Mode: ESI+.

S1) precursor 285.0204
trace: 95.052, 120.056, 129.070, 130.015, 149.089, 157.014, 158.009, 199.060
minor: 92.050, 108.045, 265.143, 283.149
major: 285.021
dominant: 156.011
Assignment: [M+H]+ of C10H9ClN4O2S, probably Sulfachloropyridazine, Nc1ccc(S(=O)(=O)Nc2ccc(Cl)nn2)cc1. Likely class: Benzene and substituted derivatives. Estimated probability 0.88. Retention 2.6 min.
Structure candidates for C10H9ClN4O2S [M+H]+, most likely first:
Sulfachloropyridazine, Nc1ccc(S(=O)(=O)Nc2ccc(Cl)nn2)cc1: 88%
Sulfaclozine, Nc1ccc(S(=O)(=O)Nc2cncc(Cl)n2)cc1: 4%
not listed: 8%
Peak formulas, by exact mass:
92.050 = C6H6N+ (*c1ccc(N)cc1)
108.045 = C6H6NO+
156.011 = C6H6NO2S+ (*S(=O)(=O)c1ccc(N)cc1)
285.021 = precursor

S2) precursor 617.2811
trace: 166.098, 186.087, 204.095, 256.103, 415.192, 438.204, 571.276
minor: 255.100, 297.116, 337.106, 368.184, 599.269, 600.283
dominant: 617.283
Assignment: Precursor loses H2O to 599.269, CH2O2 to 571.276. No formula scored well. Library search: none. Retention 2.6 min.

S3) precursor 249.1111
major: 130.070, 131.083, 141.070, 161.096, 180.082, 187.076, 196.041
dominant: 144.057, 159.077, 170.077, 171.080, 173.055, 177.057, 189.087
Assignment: Fragments with one fitting formula: 141.070 C11H9+. No formula scored well. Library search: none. Retention 2.6 min.

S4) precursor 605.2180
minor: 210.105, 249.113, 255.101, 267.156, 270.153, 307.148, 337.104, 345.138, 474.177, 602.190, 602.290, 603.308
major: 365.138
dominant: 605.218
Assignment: Composition C28H38NaO13+; not identified further. This scan alone may not settle the call. Retention 2.6 min.

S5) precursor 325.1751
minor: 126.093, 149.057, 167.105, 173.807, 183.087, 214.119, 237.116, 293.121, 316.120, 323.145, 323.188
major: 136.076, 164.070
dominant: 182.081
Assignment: Best ion formula, uncertain: C16H25N2O5+. Estimated probability 0.57. Retention 2.6 min.
Peak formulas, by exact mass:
136.076 = C8H10NO+
164.070 = C9H10NO2+
182.081 = C9H12NO3+
237.116 = C16H15NO+•

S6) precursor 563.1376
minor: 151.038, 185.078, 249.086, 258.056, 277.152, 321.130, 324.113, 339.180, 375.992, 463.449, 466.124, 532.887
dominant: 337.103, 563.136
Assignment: Best ion formula, uncertain: C24H28NaO14+. This scan alone may not settle the call. Estimated probability 0.78. Retention 2.6 min.
Peak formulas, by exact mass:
151.038 = C8H7O3+
185.078 = C7H14NaO4+
321.130 = C15H22NaO6+
337.103 = C18H18NaO5+
375.992 = C12H8O14+•
563.136 = precursor

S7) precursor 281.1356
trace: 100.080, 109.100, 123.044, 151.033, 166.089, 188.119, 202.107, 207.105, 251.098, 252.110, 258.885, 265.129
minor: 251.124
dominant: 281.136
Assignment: Precursor loses CH2O to 251.124. Fragments with one fitting formula: 109.100 C8H13+. No formula scored well. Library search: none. Retention 2.6 min.

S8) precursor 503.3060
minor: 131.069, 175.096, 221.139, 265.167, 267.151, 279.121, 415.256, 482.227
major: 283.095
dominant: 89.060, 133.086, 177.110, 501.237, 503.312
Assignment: Fragments with one fitting formula: 133.086 C6H13O3+, 89.060 C4H9O2+. Often a marker: 133.086 (polyethylene glycol unit), 89.060 (polyethylene glycol unit); isomers are possible. No formula scored well. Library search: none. Retention 2.6 min.

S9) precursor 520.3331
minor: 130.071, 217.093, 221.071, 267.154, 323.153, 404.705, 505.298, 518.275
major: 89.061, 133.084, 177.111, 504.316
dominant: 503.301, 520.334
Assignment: Composition C22H50NO12+; not identified further. This scan alone may not settle the call. Retention 2.6 min.

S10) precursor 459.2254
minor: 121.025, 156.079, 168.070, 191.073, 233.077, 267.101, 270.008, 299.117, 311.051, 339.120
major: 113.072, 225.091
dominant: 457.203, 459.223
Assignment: Best ion formula, uncertain: C23H31N4O6+. This scan alone may not settle the call. Estimated probability 0.75. Retention 2.7 min.
Peak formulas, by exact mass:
113.072 = C5H9N2O+
121.025 = C2H5N2O4+
191.073 = C14H9N+•
225.091 = C15H13O2+
233.077 = C8H13N2O6+
267.101 = C17H15O3+
299.117 = C20H15N2O+
459.223 = precursor

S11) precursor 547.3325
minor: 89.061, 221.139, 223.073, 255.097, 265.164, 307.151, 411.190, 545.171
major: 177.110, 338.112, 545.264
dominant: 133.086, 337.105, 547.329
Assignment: [M+H]+ of C24H50O13; best candidate, uncertain: dodecaethylene glycol, OCCOCCOCCOCCOCCOCCOCCOCCOCCOCCOCCOCCO. Retention 2.7 min.

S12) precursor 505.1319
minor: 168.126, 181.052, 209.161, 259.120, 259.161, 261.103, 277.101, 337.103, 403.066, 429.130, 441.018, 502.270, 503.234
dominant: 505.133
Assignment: Best ion formula, uncertain: C22H26NaO12+. This scan alone may not settle the call. Retention 2.7 min.

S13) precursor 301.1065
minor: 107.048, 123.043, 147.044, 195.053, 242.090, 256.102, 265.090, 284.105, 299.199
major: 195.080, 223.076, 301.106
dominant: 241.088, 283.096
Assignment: Likely formula C17H16O5 ([M+H]+, ion C17H17O5+). Estimated probability 0.79. Retention 2.7 min.
Peak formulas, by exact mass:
107.048 = C7H7O+
147.044 = C9H7O2+
195.080 = C14H11O+
223.076 = C15H11O2+ loss of C2H6O3
283.096 = C17H15O4+ loss of H2O
284.105 = C17H16O4+•
301.106 = precursor

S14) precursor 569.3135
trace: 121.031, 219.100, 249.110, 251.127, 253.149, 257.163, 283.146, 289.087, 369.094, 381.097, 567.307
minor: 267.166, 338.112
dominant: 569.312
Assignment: Best ion formula, uncertain: C24H50NaO13+. Another ion of the same compound would help confirm this. Retention 2.8 min.

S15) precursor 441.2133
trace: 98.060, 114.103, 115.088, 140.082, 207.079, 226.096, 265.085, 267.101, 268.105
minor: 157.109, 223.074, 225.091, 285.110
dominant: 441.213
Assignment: Candidate ion formulas, none certain: C23H29N4O5+, score 0.75. If right, neutral C23H28N4O5, [M+H]+. If C23H29N4O5+: assigned ions: 267.101 C17H15O3+, 265.085 C17H13O3+, 225.091 C15H13O2+, 207.079 C15H11O+, 157.109 C6H13N4O+, 140.082 C6H10N3O+, 114.103 C5H12N3+, 98.060 C5H8NO+. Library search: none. Retention 2.8 min.

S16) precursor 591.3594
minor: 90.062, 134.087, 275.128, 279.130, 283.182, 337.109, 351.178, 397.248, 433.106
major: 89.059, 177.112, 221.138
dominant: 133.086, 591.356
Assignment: [M+H]+ of C26H54O14, probably HO-PEG13-OH, OCCOCCOCCOCCOCCOCCOCCOCCOCCOCCOCCOCCOCCO. Estimated probability 0.83. Retention 2.8 min.
Structure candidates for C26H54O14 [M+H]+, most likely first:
HO-PEG13-OH, OCCOCCOCCOCCOCCOCCOCCOCCOCCOCCOCCOCCOCCO: 83%
not listed: 17%
Peak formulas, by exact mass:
89.059 = C4H9O2+ (*CCOCCO)
133.086 = C6H13O3+ (*CCOCCOCCO)
177.112 = C8H17O4+ (*CCOCCOCCOCCO)
221.138 = C10H21O5+ (*CCOCCOCCOCCOCCO)
275.128 = C16H19O4+
591.356 = precursor

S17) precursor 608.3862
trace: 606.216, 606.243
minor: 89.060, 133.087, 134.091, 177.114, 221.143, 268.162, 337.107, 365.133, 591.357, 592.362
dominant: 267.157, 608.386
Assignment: Best ion formula, uncertain: C26H58NO14+. This scan alone may not settle the call. Retention 2.8 min.

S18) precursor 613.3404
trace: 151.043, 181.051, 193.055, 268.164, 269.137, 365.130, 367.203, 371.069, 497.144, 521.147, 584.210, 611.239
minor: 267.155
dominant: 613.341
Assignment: [M+Na]+ of C26H54O14, probably HO-PEG13-OH, OCCOCCOCCOCCOCCOCCOCCOCCOCCOCCOCCOCCOCCO. Another ion of the same compound would help confirm this. Estimated probability 0.74. Retention 2.8 min.
Peak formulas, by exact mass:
269.137 = C14H21O5+
365.130 = C11H25O13+
613.341 = precursor

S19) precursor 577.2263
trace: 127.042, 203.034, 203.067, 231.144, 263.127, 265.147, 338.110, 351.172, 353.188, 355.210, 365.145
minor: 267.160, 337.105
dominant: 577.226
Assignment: Best ion formula, uncertain: C27H38NaO12+. This scan alone may not settle the call. Estimated probability 0.82. Retention 2.9 min.
Peak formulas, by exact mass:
203.034 = C11H7O4+
203.067 = C10H12NaO3+
263.127 = C15H19O4+
267.160 = C15H23O4+
337.105 = C18H18NaO5+
365.145 = C15H25O10+
577.226 = precursor

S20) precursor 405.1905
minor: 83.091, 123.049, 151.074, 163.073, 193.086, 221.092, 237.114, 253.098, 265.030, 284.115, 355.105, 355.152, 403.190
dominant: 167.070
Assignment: Best ion formula, uncertain: C22H29O7+. Estimated probability 0.83. Retention 2.9 min.
Structure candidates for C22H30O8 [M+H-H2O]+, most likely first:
5,5'-Dimethoxysecoisolariciresinol, COc1cc(CC(CO)C(CO)Cc2cc(OC)c(O)c(OC)c2)cc(OC)c1O: 14%
not listed: 86%
Peak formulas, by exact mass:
167.070 = C9H11O3+
193.086 = C11H13O3+
355.152 = C21H23O5+ loss of CH6O2

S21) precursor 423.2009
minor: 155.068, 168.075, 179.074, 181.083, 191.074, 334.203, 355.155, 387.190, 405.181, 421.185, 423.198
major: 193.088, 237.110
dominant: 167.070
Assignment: Composition C22H31O8+; not identified further. This scan alone may not settle the call. Retention 2.9 min.

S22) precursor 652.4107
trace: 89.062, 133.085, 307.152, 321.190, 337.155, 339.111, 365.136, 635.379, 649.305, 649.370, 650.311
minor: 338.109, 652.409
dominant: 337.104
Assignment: Best ion formula, uncertain: C28H62NO15+. This scan alone may not settle the call. Retention 2.9 min.

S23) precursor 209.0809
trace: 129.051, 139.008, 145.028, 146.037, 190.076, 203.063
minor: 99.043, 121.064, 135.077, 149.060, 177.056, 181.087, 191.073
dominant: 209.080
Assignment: Composition C11H13O4+; not identified further. Retention 2.9 min.

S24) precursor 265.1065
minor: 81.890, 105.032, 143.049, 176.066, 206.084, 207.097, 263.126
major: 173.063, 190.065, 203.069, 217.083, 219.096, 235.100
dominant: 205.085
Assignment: Best ion formula, uncertain: C14H17O5+. Retention 2.9 min.

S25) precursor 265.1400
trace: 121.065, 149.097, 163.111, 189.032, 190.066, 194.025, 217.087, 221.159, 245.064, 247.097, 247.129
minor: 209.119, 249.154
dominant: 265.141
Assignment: Best ion formula, uncertain: C13H22NaO4+. This scan alone may not settle the call. Retention 3.0 min.

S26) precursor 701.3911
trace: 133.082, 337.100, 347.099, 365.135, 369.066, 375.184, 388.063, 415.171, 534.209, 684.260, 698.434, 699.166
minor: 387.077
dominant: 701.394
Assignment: Best ion formula, uncertain: C30H62NaO16+. Another ion of the same compound would help confirm this. Retention 3.0 min.

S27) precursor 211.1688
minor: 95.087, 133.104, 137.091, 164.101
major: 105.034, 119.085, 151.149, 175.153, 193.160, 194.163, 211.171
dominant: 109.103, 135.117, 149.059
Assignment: Precursor loses C2H4O2 to 151.149. Fragments with one fitting formula: 151.149 C11H19+, 135.117 C10H15+. No formula scored well. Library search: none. Retention 3.0 min.

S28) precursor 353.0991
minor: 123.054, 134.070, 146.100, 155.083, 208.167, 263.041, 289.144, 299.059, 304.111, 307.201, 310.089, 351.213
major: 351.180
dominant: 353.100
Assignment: Best ion formula, uncertain: C18H18NaO6+. Retention 3.0 min.

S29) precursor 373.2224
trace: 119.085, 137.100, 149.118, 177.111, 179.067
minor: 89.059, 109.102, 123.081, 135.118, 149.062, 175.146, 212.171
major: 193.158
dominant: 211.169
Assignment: Likely formula C19H32O7 ([M+H]+, ion C19H33O7+). This scan alone may not settle the call. Estimated probability 0.72. Retention 3.0 min.
Peak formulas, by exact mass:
89.059 = C4H9O2+
109.102 = C8H13+
119.085 = C9H11+
149.118 = C7H17O3+
193.158 = C13H21O+
211.169 = C13H23O2+

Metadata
Species: Homo sapiens
Acquired on: maXis
Study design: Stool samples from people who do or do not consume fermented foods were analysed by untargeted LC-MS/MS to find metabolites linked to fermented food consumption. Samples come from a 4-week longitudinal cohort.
Sample metadata: material: feces
Study: Danone fermentation study
Repository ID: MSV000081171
